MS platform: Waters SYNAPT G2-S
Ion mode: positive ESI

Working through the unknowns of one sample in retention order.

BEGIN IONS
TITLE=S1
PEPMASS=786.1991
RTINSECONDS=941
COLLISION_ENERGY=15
112.8620 2
121.0289 7 C7H5O2+
149.0234 47 C8H5O3+
150.0266 4
184.0735 5
193.0493 100 C10H9O4+
194.0532 13
195.0546 2
341.0648 7 C18H13O7+
385.0822 2
385.0910 5 C20H17O8+
769.1711 83
770.1745 37
771.1663 3
771.1815 7
END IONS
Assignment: [M+NH4]+ of C40H32O16; best candidate, uncertain: O=C1OCCOC(=O)c2ccc(cc2)C(=O)OCCOC(=O)c2ccc(cc2)C(=O)OCCOC(=O)c2ccc(cc2)C(=O)OCCOC(=O)c2ccc1cc2.
Possible structures for C40H32O16 [M+NH4]+ (probability): 0.53 O=C1OCCOC(=O)c2ccc(cc2)C(=O)OCCOC(=O)c2ccc(cc2)C(=O)OCCOC(=O)c2ccc(cc2)C(=O)OCCOC(=O)c2ccc1cc2; 0.47 something else

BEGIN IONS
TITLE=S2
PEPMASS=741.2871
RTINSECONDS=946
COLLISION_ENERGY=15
109.0982 14
109.1021 23 C8H13+
115.0874 6
121.0258 17
121.0313 6
149.0230 100 C8H5O3+
150.0283 12
193.0436 23
193.0488 96 C10H9O4+
194.0509 10
221.0870 8
237.0736 13
237.0798 6
257.1190 11
281.0511 11 C9H13O10+
301.1414 30
301.1483 10 C11H25O9+
341.0575 6
341.0662 17 C18H13O7+
424.1404 6
467.1626 11
467.1754 11
467.4133 18
468.1766 6
495.4402 14
723.2783 11 C42H43O11+ (H2O lost)
729.7029 6
741.2860 85 C42H45O12+ precursor
END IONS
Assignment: Ion formula probably C42H45O12+. This spectrum alone may not be enough to confirm it. The spectrum may be mixed.
Possible structures for C21H22O6 [2M+H]+ (probability): 0.30 Planinin, COc1ccc(C2OCC3C(c4ccc5c(c4)OCO5)OCC23)cc1OC; 0.70 something else

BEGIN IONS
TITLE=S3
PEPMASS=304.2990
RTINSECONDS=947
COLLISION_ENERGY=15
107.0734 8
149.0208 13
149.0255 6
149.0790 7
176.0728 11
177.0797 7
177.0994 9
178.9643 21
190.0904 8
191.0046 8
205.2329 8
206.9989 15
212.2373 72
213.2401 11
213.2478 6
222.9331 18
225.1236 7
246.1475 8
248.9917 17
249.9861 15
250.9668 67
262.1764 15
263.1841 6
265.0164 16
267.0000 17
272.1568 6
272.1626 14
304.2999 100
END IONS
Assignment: [M]+ of C21H38N; a weak lead is Benzododecinium, CCCCCCCCCCCC[N+](C)(C)Cc1ccccc1 or something close to it. Much of the strong signal is not assigned to this ion.

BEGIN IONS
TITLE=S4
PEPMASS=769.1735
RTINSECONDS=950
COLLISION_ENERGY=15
121.0285 6 C7H5O2+
149.0229 53 C8H5O3+
150.0259 3
177.1432 2
193.0492 100 C10H9O4+
194.0524 8
341.0643 9 C18H13O7+
385.0893 6
495.4286 2
509.4531 2
510.4548 2
523.4717 6
524.4695 3
769.1731 42 C40H33O16+ precursor
END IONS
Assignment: Ion formula probably C40H33O16+. Another ion of the same compound would help confirm this.

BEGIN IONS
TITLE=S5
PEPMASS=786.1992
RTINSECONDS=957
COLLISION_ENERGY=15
149.0235 41 C8H5O3+
150.0267 2
184.0739 5
193.0490 100 C10H9O4+
194.0528 10
341.0646 5 C18H13O7+
385.0897 5
769.1720 73
770.1765 34
771.1765 6
END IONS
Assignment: [M+NH4]+ of C40H32O16; best candidate, uncertain: O=C1OCCOC(=O)c2ccc(cc2)C(=O)OCCOC(=O)c2ccc(cc2)C(=O)OCCOC(=O)c2ccc(cc2)C(=O)OCCOC(=O)c2ccc1cc2.
Possible structures for C40H32O16 [M+NH4]+ (probability): 0.53 O=C1OCCOC(=O)c2ccc(cc2)C(=O)OCCOC(=O)c2ccc(cc2)C(=O)OCCOC(=O)c2ccc(cc2)C(=O)OCCOC(=O)c2ccc1cc2; 0.47 something else

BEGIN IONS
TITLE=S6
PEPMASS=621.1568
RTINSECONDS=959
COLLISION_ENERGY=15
121.0284 25 C7H5O2+
132.0197 2
139.0403 3
147.0451 2
149.0235 100 C8H5O3+
150.0262 8
150.0301 2
175.0407 3
193.0488 71 C10H9O4+
194.0533 10
237.0752 14 C12H13O5+
238.0779 3
297.0357 3
313.0723 3
325.0724 3
341.0574 4
341.0668 9 C18H13O7+
342.0714 2
385.0911 20 C20H17O8+
411.1042 3
429.1211 5
577.1312 51
577.1452 10
578.1298 13
578.1445 4
579.1357 4
621.1576 86 C32H29O13+ precursor
END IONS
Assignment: [M+H]+ of C32H28O13; best candidate, uncertain: O=C1OCCOCCOC(=O)c2ccc(cc2)C(=O)OCCOC(=O)c2ccc(cc2)C(=O)OCCOC(=O)c2ccc1cc2.
Possible structures for C32H28O13 [M+H]+ (probability): 0.56 O=C1OCCOCCOC(=O)c2ccc(cc2)C(=O)OCCOC(=O)c2ccc(cc2)C(=O)OCCOC(=O)c2ccc1cc2; 0.44 something else

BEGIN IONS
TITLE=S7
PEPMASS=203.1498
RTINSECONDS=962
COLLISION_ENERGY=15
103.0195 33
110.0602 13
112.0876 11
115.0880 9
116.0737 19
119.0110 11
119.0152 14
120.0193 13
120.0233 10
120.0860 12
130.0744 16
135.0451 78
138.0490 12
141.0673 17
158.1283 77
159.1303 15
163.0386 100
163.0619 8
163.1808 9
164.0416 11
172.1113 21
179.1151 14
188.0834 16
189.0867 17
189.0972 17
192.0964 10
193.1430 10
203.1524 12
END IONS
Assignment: Losses from the precursor: CH3NO to 158.1283, C3H9NO2 to 112.0876. Small ions: 158.1283 C7H16N3O+.

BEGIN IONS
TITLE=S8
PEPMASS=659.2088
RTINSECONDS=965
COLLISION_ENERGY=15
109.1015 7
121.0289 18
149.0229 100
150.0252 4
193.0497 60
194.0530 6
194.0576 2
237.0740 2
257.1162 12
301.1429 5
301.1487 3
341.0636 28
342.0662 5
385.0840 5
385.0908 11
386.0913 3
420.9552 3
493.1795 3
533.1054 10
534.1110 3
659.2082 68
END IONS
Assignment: Small ions: 109.1015 C8H13+.

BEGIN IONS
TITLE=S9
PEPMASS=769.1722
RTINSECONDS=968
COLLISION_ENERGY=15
121.0277 8 C7H5O2+
149.0237 52 C8H5O3+
150.0276 6
193.0496 100 C10H9O4+
194.0493 6
194.0556 6
237.0789 2
341.0654 7 C18H13O7+
385.0888 8
769.1736 42 C40H33O16+ precursor
END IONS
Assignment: [M+H]+ of C40H32O16; best candidate, uncertain: O=C1OCCOC(=O)c2ccc(cc2)C(=O)OCCOC(=O)c2ccc(cc2)C(=O)OCCOC(=O)c2ccc(cc2)C(=O)OCCOC(=O)c2ccc1cc2.
Possible structures for C40H32O16 [M+H]+ (probability): 0.54 O=C1OCCOC(=O)c2ccc(cc2)C(=O)OCCOC(=O)c2ccc(cc2)C(=O)OCCOC(=O)c2ccc(cc2)C(=O)OCCOC(=O)c2ccc1cc2; 0.46 something else

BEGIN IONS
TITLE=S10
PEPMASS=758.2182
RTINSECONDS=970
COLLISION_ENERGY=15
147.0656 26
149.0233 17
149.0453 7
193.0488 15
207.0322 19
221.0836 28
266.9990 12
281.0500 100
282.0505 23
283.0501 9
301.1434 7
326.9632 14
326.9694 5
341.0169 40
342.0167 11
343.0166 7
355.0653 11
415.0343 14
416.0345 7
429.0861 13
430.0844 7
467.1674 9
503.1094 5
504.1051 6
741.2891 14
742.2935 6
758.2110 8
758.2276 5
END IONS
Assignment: Likely siloxane background ion.

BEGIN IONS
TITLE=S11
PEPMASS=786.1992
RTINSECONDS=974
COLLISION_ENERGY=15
121.0286 6 C7H5O2+
149.0235 42 C8H5O3+
150.0274 3
184.0734 6
193.0494 100 C10H9O4+
194.0523 12
341.0627 7
385.0906 5 C20H17O8+
769.1715 75
770.1768 34
771.1693 6
771.1879 6
END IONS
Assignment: [M+NH4]+ of C40H32O16; best candidate, uncertain: O=C1OCCOC(=O)c2ccc(cc2)C(=O)OCCOC(=O)c2ccc(cc2)C(=O)OCCOC(=O)c2ccc(cc2)C(=O)OCCOC(=O)c2ccc1cc2.
Possible structures for C40H32O16 [M+NH4]+ (probability): 0.53 O=C1OCCOC(=O)c2ccc(cc2)C(=O)OCCOC(=O)c2ccc(cc2)C(=O)OCCOC(=O)c2ccc(cc2)C(=O)OCCOC(=O)c2ccc1cc2; 0.47 something else

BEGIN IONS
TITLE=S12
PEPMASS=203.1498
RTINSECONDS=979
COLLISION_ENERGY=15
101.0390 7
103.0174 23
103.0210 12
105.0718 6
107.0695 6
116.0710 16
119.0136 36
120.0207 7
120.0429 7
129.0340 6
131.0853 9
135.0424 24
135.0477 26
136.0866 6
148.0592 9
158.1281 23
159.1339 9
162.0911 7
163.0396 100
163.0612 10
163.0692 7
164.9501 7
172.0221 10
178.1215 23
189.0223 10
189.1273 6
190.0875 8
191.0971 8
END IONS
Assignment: Losses from the precursor: CH3NO to 158.1281. Small ions: 158.1281 C7H16N3O+, 116.0710 C5H10NO2+.

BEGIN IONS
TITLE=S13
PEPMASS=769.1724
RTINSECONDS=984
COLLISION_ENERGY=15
121.0284 6 C7H5O2+
149.0236 47 C8H5O3+
150.0274 3
193.0493 100 C10H9O4+
194.0525 9
341.0560 3
341.0652 5 C18H13O7+
385.0902 9 C20H17O8+
577.1307 4
769.1726 36 C40H33O16+ precursor
END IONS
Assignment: [M+H]+ of C40H32O16; best candidate, uncertain: O=C1OCCOC(=O)c2ccc(cc2)C(=O)OCCOC(=O)c2ccc(cc2)C(=O)OCCOC(=O)c2ccc(cc2)C(=O)OCCOC(=O)c2ccc1cc2.
Possible structures for C40H32O16 [M+H]+ (probability): 0.54 O=C1OCCOC(=O)c2ccc(cc2)C(=O)OCCOC(=O)c2ccc(cc2)C(=O)OCCOC(=O)c2ccc(cc2)C(=O)OCCOC(=O)c2ccc1cc2; 0.46 something else

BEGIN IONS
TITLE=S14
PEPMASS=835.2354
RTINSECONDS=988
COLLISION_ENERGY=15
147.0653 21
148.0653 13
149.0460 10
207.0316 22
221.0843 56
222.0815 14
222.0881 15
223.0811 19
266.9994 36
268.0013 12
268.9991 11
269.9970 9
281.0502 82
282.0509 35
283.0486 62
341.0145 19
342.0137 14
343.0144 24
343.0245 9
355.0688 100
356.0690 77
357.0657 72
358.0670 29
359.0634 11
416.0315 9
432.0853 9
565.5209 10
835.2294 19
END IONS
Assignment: Small ions: 149.0460 C6H5N4O+, 147.0653 C6H11O4+.

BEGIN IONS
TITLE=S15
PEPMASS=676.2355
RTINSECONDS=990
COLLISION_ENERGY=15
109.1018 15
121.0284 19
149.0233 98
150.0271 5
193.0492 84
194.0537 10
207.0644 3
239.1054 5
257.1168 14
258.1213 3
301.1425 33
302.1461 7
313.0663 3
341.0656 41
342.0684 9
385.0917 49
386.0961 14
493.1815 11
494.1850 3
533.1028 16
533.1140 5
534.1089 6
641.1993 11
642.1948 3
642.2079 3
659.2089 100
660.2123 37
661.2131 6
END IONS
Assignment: Ranked ion formulas (unconfirmed): C28H42N3O14S+, score 0.14.
